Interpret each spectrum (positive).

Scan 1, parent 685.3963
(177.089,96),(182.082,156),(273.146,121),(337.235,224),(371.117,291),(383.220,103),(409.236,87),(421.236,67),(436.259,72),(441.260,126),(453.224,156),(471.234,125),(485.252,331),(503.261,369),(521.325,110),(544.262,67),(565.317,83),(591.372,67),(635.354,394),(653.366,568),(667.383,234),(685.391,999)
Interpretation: Formula: undetermined. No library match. Eluted at 724 s.

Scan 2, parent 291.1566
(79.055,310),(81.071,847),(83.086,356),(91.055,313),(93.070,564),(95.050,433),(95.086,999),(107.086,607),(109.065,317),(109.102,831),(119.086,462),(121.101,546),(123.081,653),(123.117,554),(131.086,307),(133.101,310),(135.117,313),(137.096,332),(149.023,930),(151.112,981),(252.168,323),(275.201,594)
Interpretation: Likely formula C15H24O4 ([M+Na]+, ion C15H24NaO4+). This scan alone may not settle the call. Eluted at 689 s.
Peak formulas, by exact mass: m/z 151.112 C10H15O+; m/z 137.096 C9H13O+; m/z 135.117 C10H15+; m/z 133.101 C10H13+; m/z 131.086 C10H11+; m/z 123.117 C9H15+; m/z 123.081 C8H11O+; m/z 121.101 C9H13+; m/z 119.086 C9H11+; m/z 109.102 C8H13+; m/z 109.065 C7H9O+; m/z 107.086 C8H11+; m/z 95.086 C7H11+; m/z 95.050 C6H7O+; m/z 93.070 C7H9+; m/z 91.055 C7H7+; m/z 83.086 C6H11+; m/z 81.071 C6H9+; m/z 79.055 C6H7+

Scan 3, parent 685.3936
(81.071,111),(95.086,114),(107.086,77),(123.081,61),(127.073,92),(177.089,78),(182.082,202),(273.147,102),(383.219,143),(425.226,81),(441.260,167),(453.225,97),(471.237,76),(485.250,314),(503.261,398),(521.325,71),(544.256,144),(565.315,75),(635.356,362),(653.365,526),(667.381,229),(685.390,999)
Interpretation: Small ions: 123.081 C8H11O+, 107.086 C8H11+, 95.086 C7H11+, 81.071 C6H9+. Formula: undetermined. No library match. Eluted at 693 s.

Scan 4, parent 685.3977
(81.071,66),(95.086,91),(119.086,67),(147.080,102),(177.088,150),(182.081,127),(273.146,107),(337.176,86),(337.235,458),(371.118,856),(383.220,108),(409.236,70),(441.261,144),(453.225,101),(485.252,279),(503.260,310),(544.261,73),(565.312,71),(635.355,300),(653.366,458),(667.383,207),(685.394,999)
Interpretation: Small ions: 147.080 C10H11O+, 119.086 C9H11+, 81.071 C6H9+. Formula: undetermined. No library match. Eluted at 727 s.

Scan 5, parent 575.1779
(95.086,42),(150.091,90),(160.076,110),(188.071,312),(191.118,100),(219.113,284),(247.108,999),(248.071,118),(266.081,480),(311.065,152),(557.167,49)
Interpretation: Small ions: 160.076 C10H10NO+, 150.091 C9H12NO+. Candidate ion formulas, none certain: C24H32N4NaO9S+, score 0.11. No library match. Eluted at 678 s.

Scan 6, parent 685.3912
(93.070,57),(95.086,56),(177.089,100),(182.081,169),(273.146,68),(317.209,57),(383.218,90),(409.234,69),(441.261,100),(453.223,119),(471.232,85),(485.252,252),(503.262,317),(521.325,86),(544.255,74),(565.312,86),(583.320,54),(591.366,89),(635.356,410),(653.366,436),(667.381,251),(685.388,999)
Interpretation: Neutral losses: H2O to 667.381, CH4O to 653.366. Small ions: 95.086 C7H11+, 93.070 C7H9+. Formula: undetermined. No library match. Eluted at 704 s.

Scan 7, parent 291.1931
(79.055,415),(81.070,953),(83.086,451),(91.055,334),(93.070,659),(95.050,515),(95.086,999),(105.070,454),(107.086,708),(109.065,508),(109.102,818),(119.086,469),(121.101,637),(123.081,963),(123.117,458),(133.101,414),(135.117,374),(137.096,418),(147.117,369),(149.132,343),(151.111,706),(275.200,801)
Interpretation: Ion formula probably C16H28NaO3+. May be an in-source fragment. Eluted at 679 s.
Peak formulas, by exact mass: m/z 151.111 C10H15O+; m/z 149.132 C11H17+; m/z 147.117 C11H15+; m/z 137.096 C9H13O+; m/z 135.117 C10H15+; m/z 133.101 C10H13+; m/z 123.117 C9H15+; m/z 123.081 C8H11O+; m/z 121.101 C9H13+; m/z 119.086 C9H11+; m/z 109.102 C8H13+; m/z 109.065 C7H9O+; m/z 107.086 C8H11+; m/z 105.070 C8H9+; m/z 95.086 C7H11+; m/z 95.050 C6H7O+; m/z 93.070 C7H9+; m/z 91.055 C7H7+; m/z 83.086 C6H11+; m/z 81.070 C6H9+; m/z 79.055 C6H7+

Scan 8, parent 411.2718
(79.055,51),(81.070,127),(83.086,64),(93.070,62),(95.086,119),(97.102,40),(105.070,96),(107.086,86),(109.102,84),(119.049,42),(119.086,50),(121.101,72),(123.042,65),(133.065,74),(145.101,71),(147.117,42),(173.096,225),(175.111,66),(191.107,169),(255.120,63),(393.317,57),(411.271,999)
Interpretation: Ion formula probably C21H40NaO6+. This ion alone may not settle the call. Eluted at 690 s.
Peak formulas, by exact mass: m/z 411.271 C21H40NaO6+ precursor; m/z 255.120 C11H20NaO5+; m/z 191.107 C12H15O2+; m/z 175.111 C12H15O+; m/z 173.096 C12H13O+; m/z 147.117 C11H15+; m/z 145.101 C11H13+; m/z 133.065 C9H9O+; m/z 123.042 C5H8NaO2+; m/z 121.101 C9H13+; m/z 119.086 C9H11+; m/z 119.049 C8H7O+; m/z 109.102 C8H13+; m/z 107.086 C8H11+; m/z 105.070 C8H9+; m/z 97.102 C7H13+; m/z 95.086 C7H11+; m/z 93.070 C7H9+; m/z 83.086 C6H11+; m/z 81.070 C6H9+; m/z 79.055 C6H7+

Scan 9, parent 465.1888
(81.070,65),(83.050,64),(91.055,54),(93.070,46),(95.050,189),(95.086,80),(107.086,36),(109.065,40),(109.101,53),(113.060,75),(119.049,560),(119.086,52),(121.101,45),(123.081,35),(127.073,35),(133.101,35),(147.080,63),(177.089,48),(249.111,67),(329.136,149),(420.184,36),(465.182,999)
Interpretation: Small ions: 147.080 C10H11O+, 133.101 C10H13+, 123.081 C8H11O+, 121.101 C9H13+, 119.086 C9H11+, 113.060 C6H9O2+, 109.101 C8H13+, 109.065 C7H9O+, 107.086 C8H11+, 95.086 C7H11+, 95.050 C6H7O+, 93.070 C7H9+, 91.055 C7H7+, 83.050 C5H7O+, 81.070 C6H9+. Candidate ion formulas, none certain: C25H30NaO7+, score 0.18. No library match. Eluted at 722 s.

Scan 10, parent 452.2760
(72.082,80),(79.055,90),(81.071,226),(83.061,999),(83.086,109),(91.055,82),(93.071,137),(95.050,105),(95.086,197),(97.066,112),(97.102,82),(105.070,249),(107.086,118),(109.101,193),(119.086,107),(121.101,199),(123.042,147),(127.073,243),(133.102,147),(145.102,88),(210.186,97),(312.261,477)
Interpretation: Ion formula probably C21H43NO7P+. This scan alone may not settle the call. Eluted at 711 s.
Peak formulas, by exact mass: m/z 210.186 C13H24NO+; m/z 145.102 C11H13+; m/z 133.102 C10H13+; m/z 121.101 C9H13+; m/z 119.086 C9H11+; m/z 109.101 C8H13+; m/z 107.086 C8H11+; m/z 105.070 C8H9+; m/z 97.102 C7H13+; m/z 97.066 C6H9O+; m/z 95.086 C7H11+; m/z 95.050 C6H7O+; m/z 93.071 C7H9+; m/z 91.055 C7H7+; m/z 83.086 C6H11+; m/z 81.071 C6H9+; m/z 79.055 C6H7+; m/z 72.082 C4H10N+

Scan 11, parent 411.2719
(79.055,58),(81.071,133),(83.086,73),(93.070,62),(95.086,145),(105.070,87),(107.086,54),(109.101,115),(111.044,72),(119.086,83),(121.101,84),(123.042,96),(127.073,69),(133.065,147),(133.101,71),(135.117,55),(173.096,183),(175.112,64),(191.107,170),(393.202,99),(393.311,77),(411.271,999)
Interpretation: Small ions: 135.117 C10H15+, 133.101 C10H13+, 121.101 C9H13+, 119.086 C9H11+, 111.044 C6H7O2+, 109.101 C8H13+, 107.086 C8H11+, 105.070 C8H9+, 95.086 C7H11+, 93.070 C7H9+, 83.086 C6H11+, 81.071 C6H9+, 79.055 C6H7+. Candidate ion formulas, none certain: C21H40NaO6+, score 0.11. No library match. Eluted at 696 s.

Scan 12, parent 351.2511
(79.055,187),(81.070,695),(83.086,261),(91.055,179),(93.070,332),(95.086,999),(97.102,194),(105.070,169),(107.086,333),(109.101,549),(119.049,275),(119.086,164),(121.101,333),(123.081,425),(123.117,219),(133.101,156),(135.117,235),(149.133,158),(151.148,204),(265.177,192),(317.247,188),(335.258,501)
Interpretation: Small ions: 151.148 C11H19+, 149.133 C11H17+, 135.117 C10H15+, 133.101 C10H13+, 123.117 C9H15+, 123.081 C8H11O+, 121.101 C9H13+, 119.086 C9H11+, 109.101 C8H13+, 107.086 C8H11+, 105.070 C8H9+, 97.102 C7H13+, 95.086 C7H11+, 93.070 C7H9+, 91.055 C7H7+, 83.086 C6H11+, 81.070 C6H9+, 79.055 C6H7+. Formula: undetermined. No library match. Eluted at 717 s.

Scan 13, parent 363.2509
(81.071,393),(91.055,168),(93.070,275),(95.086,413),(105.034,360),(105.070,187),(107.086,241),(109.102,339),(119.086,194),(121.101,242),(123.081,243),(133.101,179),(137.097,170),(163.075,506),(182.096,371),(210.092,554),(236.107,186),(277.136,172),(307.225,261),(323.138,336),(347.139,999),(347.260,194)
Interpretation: Ion formula probably C20H36NaO4+. This ion alone may not settle the call. Eluted at 713 s.
Peak formulas, by exact mass: m/z 307.225 C17H32NaO3+; m/z 163.075 C10H11O2+; m/z 137.097 C9H13O+; m/z 133.101 C10H13+; m/z 123.081 C8H11O+; m/z 121.101 C9H13+; m/z 119.086 C9H11+; m/z 109.102 C8H13+; m/z 107.086 C8H11+; m/z 105.070 C8H9+; m/z 105.034 C7H5O+; m/z 95.086 C7H11+; m/z 93.070 C7H9+; m/z 91.055 C7H7+; m/z 81.071 C6H9+

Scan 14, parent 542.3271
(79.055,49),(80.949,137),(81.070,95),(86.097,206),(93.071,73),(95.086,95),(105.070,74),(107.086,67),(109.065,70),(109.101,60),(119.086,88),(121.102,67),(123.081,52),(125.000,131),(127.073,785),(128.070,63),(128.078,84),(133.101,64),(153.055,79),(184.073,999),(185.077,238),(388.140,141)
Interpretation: Small ions: 153.055 C8H9O3+, 133.101 C10H13+, 123.081 C8H11O+, 121.102 C9H13+, 119.086 C9H11+, 109.101 C8H13+, 109.065 C7H9O+, 107.086 C8H11+, 105.070 C8H9+, 95.086 C7H11+, 93.071 C7H9+, 86.097 C5H12N+, 81.070 C6H9+. Formula: undetermined. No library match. Eluted at 687 s.

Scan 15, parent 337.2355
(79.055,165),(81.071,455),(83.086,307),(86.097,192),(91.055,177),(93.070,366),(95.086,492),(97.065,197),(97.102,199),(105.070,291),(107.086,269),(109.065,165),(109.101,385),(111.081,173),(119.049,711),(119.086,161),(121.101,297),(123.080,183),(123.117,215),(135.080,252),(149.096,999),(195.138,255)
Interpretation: Small ions: 149.096 C10H13O+, 135.080 C9H11O+, 123.117 C9H15+, 123.080 C8H11O+, 121.101 C9H13+, 119.086 C9H11+, 111.081 C7H11O+, 109.101 C8H13+, 109.065 C7H9O+, 107.086 C8H11+, 105.070 C8H9+, 97.102 C7H13+, 97.065 C6H9O+, 95.086 C7H11+, 93.070 C7H9+, 91.055 C7H7+, 86.097 C5H12N+, 83.086 C6H11+, 81.071 C6H9+, 79.055 C6H7+. Formula: undetermined. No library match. Eluted at 677 s.

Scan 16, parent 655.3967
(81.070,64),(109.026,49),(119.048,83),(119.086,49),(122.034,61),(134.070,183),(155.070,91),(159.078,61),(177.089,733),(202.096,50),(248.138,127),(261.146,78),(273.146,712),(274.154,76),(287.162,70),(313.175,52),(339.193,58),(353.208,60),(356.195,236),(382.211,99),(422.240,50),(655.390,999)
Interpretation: Small ions: 155.070 C8H11O3+, 119.086 C9H11+, 81.070 C6H9+. Formula: undetermined. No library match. Eluted at 724 s.

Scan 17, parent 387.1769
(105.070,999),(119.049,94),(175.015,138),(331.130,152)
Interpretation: Small ions: 105.070 C8H9+. Candidate ion formulas, none certain: C15H32O9P+, score 0.12. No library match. Eluted at 675 s.

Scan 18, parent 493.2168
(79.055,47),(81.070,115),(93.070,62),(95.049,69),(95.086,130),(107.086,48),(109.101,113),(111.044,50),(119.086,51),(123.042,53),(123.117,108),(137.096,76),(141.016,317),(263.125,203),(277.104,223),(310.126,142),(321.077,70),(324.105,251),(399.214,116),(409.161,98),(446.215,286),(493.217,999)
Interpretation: Likely formula C22H34N2O9 ([M+Na]+, ion C22H34N2NaO9+). Eluted at 721 s.
Peak formulas, by exact mass: m/z 493.217 C22H34N2NaO9+ precursor; m/z 409.161 C19H25N2O8+; m/z 399.214 C19H31N2O7+; m/z 324.105 C13H19NNaO7+; m/z 310.126 C13H21NNaO6+; m/z 277.104 C10H17N2O7+; m/z 263.125 C10H19N2O6+; m/z 141.016 C4H6NaO4+; m/z 137.096 C9H13O+; m/z 123.117 C9H15+; m/z 123.042 C5H8NaO2+; m/z 119.086 C9H11+; m/z 111.044 C6H7O2+; m/z 109.101 C8H13+; m/z 107.086 C8H11+; m/z 95.086 C7H11+; m/z 95.049 C6H7O+; m/z 93.070 C7H9+; m/z 81.070 C6H9+; m/z 79.055 C6H7+

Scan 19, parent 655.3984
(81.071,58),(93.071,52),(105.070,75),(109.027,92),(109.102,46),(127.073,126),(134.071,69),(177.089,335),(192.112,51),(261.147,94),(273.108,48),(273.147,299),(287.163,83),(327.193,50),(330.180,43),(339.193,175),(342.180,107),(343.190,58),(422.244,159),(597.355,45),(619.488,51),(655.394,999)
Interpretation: Small ions: 109.102 C8H13+, 105.070 C8H9+, 93.071 C7H9+, 81.071 C6H9+. Formula: undetermined. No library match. Eluted at 713 s.

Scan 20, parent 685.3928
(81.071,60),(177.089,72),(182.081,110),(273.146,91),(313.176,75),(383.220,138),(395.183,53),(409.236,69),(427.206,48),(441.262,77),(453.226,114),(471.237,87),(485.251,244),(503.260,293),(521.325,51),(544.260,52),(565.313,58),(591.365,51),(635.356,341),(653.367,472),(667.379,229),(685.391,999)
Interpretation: Likely formula C37H58O10 ([M+Na]+, ion C37H58NaO10+). Eluted at 721 s.
Peak formulas, by exact mass: m/z 685.391 C37H58NaO10+ precursor; m/z 653.367 C36H54NaO9+; m/z 591.365 C35H52NaO6+; m/z 565.313 C32H46NaO7+; m/z 521.325 C31H46NaO5+; m/z 485.251 C26H38NaO7+; m/z 471.237 C25H36NaO7+; m/z 453.226 C25H34NaO6+; m/z 441.262 C25H38NaO5+; m/z 409.236 C24H34NaO4+; m/z 395.183 C22H28NaO5+; m/z 383.220 C22H32NaO4+; m/z 273.146 C15H22NaO3+; m/z 177.089 C9H14NaO2+; m/z 81.071 C6H9+

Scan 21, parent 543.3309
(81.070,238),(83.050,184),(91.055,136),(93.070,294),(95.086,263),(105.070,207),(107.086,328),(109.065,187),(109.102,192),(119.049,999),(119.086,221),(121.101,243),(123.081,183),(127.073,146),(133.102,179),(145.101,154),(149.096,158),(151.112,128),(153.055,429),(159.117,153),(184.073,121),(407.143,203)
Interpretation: Candidate ion formulas, none certain: C32H47O7+, score 0.74. If right, neutral C32H46O7, [M+H]+. If C32H47O7+: fragment formulas: 159.117 C12H15+, 153.055 C8H9O3+, 151.112 C10H15O+, 149.096 C10H13O+, 145.101 C11H13+, 133.102 C10H13+, 123.081 C8H11O+, 121.101 C9H13+, 119.086 C9H11+, 119.049 C8H7O+, 109.102 C8H13+, 109.065 C7H9O+, 107.086 C8H11+, 105.070 C8H9+, 95.086 C7H11+, 93.070 C7H9+, 91.055 C7H7+, 83.050 C5H7O+, 81.070 C6H9+. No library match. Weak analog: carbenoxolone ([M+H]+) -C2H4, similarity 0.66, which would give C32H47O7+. Eluted at 720 s.

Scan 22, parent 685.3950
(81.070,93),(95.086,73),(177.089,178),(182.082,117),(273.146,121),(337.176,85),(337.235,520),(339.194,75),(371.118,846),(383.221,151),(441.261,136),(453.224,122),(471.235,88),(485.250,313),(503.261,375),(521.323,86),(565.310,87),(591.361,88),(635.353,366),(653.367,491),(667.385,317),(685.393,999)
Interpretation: Ion formula probably C37H58NaO10+. This scan alone may not settle the call. Eluted at 726 s.
Peak formulas, by exact mass: m/z 685.393 C37H58NaO10+ precursor; m/z 667.385 C37H56NaO9+; m/z 653.367 C36H54NaO9+; m/z 521.323 C31H46NaO5+; m/z 503.261 C26H40NaO8+; m/z 471.235 C25H36NaO7+; m/z 453.224 C25H34NaO6+; m/z 441.261 C25H38NaO5+; m/z 339.194 C20H28NaO3+; m/z 337.235 C18H34NaO4+; m/z 177.089 C9H14NaO2+; m/z 95.086 C7H11+; m/z 81.070 C6H9+

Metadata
Species named by the depositors: Streptomyces
Acquired on: Q Exactive
Extract: methanol
Dataset: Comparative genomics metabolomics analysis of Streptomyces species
